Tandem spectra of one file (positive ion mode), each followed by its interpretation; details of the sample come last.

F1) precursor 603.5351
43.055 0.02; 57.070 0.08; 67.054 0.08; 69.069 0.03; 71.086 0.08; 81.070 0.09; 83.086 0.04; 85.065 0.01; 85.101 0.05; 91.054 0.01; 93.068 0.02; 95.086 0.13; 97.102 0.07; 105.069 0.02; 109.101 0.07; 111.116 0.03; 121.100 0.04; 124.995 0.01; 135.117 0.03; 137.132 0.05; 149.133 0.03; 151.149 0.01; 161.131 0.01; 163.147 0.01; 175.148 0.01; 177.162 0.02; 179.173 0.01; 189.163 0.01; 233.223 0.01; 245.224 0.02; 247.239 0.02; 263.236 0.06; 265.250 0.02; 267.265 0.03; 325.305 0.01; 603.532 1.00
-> Ion formula probably C39H71O4+. Estimated probability 0.81.
Peak assignments: 603.532: C39H71O4+ precursor; 263.236: C18H31O+; 189.163: C14H21+; 177.162: C13H21+; 175.148: C13H19+; 163.147: C12H19+; 151.149: C11H19+; 149.133: C11H17+; 137.132: C10H17+; 135.117: C10H15+; 121.100: C9H13+; 111.116: C8H15+; 109.101: C8H13+; 105.069: C8H9+; 97.102: C7H13+; 95.086: C7H11+; 91.054: C7H7+; 85.101: C6H13+; 85.065: C5H9O+; 83.086: C6H11+; 81.070: C6H9+; 71.086: C5H11+; 69.069: C5H9+; 67.054: C5H7+; 57.070: C4H9+; 43.055: C3H7+

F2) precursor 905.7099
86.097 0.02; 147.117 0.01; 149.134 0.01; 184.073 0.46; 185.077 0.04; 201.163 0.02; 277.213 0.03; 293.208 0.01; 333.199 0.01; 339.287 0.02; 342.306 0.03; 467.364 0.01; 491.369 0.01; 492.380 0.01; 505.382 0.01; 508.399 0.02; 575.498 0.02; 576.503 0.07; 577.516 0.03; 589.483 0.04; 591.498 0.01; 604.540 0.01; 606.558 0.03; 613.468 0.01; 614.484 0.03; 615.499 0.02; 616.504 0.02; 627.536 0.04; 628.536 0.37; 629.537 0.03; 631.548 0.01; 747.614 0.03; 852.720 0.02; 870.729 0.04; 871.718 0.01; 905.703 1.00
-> Ion formula probably C53H98N2O7P+. Estimated probability 0.62.
Peak assignments: 905.703: C53H98N2O7P+ precursor; 277.213: C13H29N2O4+; 184.073: C5H15NO4P+; 86.097: C5H12N+

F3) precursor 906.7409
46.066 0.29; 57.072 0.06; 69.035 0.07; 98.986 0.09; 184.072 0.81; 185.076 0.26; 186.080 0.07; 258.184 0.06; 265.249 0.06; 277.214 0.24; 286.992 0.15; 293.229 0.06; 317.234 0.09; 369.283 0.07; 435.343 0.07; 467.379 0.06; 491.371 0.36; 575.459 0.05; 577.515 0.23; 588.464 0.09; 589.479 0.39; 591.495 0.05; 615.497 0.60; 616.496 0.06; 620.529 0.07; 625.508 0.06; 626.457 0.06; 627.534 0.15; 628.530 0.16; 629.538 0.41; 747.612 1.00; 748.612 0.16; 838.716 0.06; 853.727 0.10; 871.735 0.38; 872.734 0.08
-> Low-mass fragments fit 46.066 C2H8N+.

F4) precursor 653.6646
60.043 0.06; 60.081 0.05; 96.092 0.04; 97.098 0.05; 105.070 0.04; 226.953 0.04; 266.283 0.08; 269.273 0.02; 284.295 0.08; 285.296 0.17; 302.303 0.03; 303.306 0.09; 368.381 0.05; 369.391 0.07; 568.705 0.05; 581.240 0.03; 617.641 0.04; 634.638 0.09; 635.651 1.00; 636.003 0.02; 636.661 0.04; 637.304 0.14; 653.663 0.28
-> Precursor loses H2O to 635.651. Low-mass fragments fit 60.043 C2H6NO+.

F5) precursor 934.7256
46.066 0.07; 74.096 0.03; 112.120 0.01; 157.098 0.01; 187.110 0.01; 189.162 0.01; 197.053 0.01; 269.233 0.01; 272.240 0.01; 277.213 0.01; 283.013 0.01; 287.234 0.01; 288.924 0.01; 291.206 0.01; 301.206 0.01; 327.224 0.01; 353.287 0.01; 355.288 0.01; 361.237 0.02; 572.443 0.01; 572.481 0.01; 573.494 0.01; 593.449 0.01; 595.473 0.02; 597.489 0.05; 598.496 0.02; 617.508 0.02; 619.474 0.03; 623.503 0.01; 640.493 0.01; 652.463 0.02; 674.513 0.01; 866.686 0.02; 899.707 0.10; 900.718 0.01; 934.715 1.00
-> Ion formula probably C55H101NO8P+. Estimated probability 0.56.
Peak assignments: 934.715: C55H101NO8P+ precursor; 899.707: C55H98NO6P+•; 674.513: C37H73NO7P+; 619.474: C37H66NO4P+•; 598.496: C35H69NO4P+; 593.449: C32H66O7P+; 572.481: C33H67NO4P+; 572.443: C32H63NO5P+; 361.237: C22H33O4+; 355.288: C24H37NO+•; 291.206: C15H32O3P+; 287.234: C20H31O+; 283.013: C15H8O4P+; 187.110: C13H15O+

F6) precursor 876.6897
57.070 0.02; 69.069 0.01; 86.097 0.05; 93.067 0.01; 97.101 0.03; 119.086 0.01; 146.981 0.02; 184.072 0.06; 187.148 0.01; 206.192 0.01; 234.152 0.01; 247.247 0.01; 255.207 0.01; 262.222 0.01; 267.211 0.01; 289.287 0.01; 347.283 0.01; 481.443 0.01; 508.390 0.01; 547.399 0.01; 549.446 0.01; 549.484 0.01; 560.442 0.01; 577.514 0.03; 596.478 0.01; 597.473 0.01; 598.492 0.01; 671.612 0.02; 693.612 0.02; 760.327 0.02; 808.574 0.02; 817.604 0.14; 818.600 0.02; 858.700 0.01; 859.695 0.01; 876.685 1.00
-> Low-mass fragments fit 119.086 C9H11+, 97.101 C7H13+, 86.097 C5H12N+, 69.069 C5H9+, 57.070 C4H9+.

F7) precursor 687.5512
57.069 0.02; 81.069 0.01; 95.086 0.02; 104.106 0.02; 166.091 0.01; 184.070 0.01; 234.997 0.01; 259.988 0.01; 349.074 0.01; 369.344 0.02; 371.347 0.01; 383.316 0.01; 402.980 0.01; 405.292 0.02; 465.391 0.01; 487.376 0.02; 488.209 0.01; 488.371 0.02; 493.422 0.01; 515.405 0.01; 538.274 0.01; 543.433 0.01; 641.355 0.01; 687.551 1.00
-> Composition C41H76NaO6+; not identified further. Another ion of the same compound would help confirm this.

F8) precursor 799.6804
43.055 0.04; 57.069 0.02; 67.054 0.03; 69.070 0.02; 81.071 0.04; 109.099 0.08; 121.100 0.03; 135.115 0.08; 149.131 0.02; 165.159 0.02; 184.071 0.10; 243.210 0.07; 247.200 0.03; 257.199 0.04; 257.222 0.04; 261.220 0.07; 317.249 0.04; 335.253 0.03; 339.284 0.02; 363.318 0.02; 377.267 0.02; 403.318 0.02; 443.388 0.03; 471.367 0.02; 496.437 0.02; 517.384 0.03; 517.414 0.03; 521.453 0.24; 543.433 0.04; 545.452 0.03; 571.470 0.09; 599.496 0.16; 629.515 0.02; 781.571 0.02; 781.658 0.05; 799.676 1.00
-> Low-mass fragments fit 81.071 C6H9+, 69.070 C5H9+, 67.054 C5H7+, 57.069 C4H9+, 43.055 C3H7+.

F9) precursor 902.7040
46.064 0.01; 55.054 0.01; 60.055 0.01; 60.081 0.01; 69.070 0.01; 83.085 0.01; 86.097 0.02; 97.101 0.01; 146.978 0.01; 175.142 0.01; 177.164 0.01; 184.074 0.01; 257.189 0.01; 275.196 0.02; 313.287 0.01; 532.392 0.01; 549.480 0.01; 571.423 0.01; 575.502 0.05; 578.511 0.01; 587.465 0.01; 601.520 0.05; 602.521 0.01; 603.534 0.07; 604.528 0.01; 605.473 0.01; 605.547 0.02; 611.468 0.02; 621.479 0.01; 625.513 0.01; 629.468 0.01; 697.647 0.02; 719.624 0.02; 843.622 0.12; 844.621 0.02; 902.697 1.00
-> Low-mass fragments fit 97.101 C7H13+, 86.097 C5H12N+, 83.085 C6H11+, 69.070 C5H9+, 60.081 C3H10N+, 55.054 C4H7+, 46.064 C2H8N+.

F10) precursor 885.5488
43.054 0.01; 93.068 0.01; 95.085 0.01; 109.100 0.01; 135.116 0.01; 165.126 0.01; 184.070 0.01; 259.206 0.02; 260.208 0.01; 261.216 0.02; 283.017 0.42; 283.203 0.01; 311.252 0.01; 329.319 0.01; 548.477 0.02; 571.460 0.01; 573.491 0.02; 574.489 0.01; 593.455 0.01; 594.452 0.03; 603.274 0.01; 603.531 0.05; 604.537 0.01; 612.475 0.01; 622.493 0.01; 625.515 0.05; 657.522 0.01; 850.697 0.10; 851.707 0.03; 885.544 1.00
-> Ion formula probably C45H83NaO13P+. Estimated probability 0.70.
Peak assignments: 885.544: C45H83NaO13P+ precursor; 283.017: C6H13NaO9P+; 259.206: C18H27O+

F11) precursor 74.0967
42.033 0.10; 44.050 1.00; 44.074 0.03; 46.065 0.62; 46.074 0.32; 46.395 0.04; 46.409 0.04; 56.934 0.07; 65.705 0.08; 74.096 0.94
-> Composition C4H12N+; not identified further. Possibly formed in the source. Estimated probability 1.00.
Peak assignments: 74.096: C4H12N+ precursor; 46.065: C2H8N+ (C2H4 lost); 44.050: C2H6N+ (C2H6 lost)

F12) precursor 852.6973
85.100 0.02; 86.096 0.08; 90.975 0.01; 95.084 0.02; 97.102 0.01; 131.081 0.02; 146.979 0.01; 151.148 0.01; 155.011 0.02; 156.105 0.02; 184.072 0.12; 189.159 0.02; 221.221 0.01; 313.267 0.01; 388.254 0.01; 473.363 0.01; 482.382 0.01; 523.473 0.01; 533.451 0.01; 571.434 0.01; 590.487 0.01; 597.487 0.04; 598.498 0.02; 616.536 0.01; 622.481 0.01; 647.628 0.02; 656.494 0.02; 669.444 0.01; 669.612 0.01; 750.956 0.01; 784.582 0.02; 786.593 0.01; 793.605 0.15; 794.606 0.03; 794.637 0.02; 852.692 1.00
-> Low-mass fragments fit 151.148 C11H19+, 86.096 C5H12N+, 85.100 C6H13+.

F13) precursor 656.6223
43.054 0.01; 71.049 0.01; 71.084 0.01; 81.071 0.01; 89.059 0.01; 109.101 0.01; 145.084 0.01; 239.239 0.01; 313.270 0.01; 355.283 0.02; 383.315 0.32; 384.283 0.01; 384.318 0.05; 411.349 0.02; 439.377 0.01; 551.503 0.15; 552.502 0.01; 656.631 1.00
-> Tentative formulas, best first: C40H82NO5+ (score 0.09, explains 28%). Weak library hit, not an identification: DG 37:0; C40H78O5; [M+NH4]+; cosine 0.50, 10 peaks.

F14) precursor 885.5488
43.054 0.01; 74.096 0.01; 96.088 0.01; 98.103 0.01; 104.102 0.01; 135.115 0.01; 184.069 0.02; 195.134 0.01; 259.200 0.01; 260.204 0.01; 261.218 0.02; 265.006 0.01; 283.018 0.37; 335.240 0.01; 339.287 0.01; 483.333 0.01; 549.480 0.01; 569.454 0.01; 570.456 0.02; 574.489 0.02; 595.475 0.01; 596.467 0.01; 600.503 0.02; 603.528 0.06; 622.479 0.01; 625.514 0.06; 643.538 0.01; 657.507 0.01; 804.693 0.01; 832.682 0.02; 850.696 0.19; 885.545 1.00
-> Ion C45H83NaO13P+, likely [M+Na]+ of C45H83O13P; structure open. Likely class: Glycerophospholipids. Estimated probability 0.74.
Peak assignments: 885.545: C45H83NaO13P+ precursor; 283.018: C6H13NaO9P+; 261.218: C16H30NaO+

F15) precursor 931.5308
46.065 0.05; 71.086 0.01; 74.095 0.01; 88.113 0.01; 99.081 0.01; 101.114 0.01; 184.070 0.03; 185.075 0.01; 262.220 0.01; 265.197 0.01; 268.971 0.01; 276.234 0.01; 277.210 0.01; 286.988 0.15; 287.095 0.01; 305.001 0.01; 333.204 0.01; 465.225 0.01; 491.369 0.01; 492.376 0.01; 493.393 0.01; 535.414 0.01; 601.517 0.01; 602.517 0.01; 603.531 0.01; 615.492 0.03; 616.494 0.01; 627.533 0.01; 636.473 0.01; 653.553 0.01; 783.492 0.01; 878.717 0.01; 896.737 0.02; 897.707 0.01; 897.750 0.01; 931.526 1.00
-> Low-mass fragments fit 88.113 C5H14N+, 71.086 C5H11+, 46.065 C2H8N+.

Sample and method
Species: Homo sapiens
MS platform: 6545 Q-TOF LC/MS
Dataset: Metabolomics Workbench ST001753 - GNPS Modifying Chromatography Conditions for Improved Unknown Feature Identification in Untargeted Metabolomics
